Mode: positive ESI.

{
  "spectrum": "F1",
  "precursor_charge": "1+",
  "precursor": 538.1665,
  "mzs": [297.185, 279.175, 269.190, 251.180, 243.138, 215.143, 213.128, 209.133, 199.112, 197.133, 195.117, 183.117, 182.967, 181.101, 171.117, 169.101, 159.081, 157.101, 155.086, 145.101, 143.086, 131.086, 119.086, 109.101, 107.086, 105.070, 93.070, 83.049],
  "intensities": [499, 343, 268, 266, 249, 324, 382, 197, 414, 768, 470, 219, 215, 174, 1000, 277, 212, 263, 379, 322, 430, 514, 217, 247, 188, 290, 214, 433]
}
Small ions: 171.117 C13H15+, 169.101 C13H13+, 155.086 C12H11+, 145.101 C11H13+, 143.086 C11H11+, 131.086 C10H11+, 105.070 C8H9+, 83.049 C5H7O+. Retention 565 s.

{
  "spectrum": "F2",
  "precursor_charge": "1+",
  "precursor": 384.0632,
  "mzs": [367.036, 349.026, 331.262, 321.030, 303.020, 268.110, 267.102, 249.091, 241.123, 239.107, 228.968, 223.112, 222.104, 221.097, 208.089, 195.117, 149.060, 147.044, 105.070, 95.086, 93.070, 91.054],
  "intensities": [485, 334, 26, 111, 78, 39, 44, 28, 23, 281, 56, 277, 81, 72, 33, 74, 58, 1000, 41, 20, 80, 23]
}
Precursor loses NH3 to 367.036, H2O + NH3 to 349.026. Small ions: 93.070 C7H9+. Candidate ion formulas, none certain: C19H15NO6P+, score 0.79; C20H15ClNO5+, score 0.09. Retention 566 s.

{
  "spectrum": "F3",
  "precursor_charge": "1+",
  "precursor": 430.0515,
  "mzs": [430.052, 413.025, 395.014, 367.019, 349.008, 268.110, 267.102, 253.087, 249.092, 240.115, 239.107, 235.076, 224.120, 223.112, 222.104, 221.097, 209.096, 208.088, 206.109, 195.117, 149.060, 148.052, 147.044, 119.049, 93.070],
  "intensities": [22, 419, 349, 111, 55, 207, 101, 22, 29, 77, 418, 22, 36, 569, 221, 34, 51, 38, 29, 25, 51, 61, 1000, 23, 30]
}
Precursor loses NH3 to 413.025, H2O + NH3 to 395.014. Candidate ion formulas, none certain: C21H17ClNO5S+, score 0.13. Retention 573 s.

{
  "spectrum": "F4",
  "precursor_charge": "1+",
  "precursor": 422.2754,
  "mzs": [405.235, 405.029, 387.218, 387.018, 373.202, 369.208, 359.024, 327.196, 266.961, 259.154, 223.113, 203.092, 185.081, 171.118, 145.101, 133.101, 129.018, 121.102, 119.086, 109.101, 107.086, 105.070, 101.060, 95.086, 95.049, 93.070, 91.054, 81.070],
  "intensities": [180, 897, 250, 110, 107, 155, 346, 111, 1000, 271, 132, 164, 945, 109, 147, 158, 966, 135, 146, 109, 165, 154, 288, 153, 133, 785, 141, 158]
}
C20H40NO8+; most likely C20H36O8 as [M+NH4]+. No structure assigned. Likely class: Carboxylic acids and derivatives. This scan alone may not settle the call. Confidence 0.92. Retention 563 s.

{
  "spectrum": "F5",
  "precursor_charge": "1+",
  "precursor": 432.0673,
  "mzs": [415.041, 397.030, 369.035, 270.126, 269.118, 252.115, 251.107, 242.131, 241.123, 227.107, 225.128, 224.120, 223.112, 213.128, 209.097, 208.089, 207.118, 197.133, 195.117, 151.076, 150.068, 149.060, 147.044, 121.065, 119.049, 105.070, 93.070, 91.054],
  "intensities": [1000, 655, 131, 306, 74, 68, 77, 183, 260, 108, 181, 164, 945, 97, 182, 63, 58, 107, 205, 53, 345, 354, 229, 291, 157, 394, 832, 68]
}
Precursor loses NH3 to 415.041, H2O + NH3 to 397.030. Ion formula probably C18H19BrN5O3+. Confidence 0.65. Retention 572 s.

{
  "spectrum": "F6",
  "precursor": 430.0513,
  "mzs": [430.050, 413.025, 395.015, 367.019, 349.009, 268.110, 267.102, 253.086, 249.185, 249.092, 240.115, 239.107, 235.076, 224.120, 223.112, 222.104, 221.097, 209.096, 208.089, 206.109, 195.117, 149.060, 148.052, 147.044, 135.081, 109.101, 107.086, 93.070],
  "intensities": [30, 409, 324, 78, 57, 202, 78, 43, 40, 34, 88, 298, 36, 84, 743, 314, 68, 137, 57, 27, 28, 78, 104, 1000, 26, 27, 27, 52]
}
Precursor loses NH3 to 413.025, H2O + NH3 to 395.015. Small ions: 93.070 C7H9+. Retention 567 s.

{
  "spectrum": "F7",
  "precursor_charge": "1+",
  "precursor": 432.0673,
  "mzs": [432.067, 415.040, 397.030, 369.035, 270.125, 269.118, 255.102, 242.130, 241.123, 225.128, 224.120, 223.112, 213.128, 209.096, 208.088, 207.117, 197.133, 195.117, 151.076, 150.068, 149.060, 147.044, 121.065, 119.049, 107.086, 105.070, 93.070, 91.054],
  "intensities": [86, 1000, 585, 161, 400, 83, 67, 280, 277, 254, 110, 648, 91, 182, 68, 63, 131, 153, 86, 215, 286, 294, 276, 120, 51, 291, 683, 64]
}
Precursor loses NH3 to 415.040, H2O + NH3 to 397.030. Ion formula probably C18H19BrN5O3+. Confidence 0.65. Retention 566 s.

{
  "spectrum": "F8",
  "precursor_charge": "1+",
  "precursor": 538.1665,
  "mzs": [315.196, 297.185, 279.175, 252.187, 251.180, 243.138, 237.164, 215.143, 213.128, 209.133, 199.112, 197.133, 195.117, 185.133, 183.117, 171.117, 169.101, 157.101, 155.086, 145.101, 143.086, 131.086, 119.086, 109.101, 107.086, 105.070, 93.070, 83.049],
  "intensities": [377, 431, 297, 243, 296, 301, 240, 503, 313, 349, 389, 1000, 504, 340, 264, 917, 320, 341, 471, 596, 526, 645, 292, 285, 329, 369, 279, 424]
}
Small ions: 171.117 C13H15+, 157.101 C12H13+, 155.086 C12H11+, 145.101 C11H13+, 143.086 C11H11+, 131.086 C10H11+, 105.070 C8H9+, 83.049 C5H7O+. Retention 574 s.

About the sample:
Source given for the study: environmental samples
MS platform: Q Exactive
Study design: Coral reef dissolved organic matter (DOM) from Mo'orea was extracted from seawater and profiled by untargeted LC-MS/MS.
Method: Q Exactive LC-MS/MS, PPL extract
Material: seawater DOM (PPL extract)
Setting: coral reef, Mo'orea
Study: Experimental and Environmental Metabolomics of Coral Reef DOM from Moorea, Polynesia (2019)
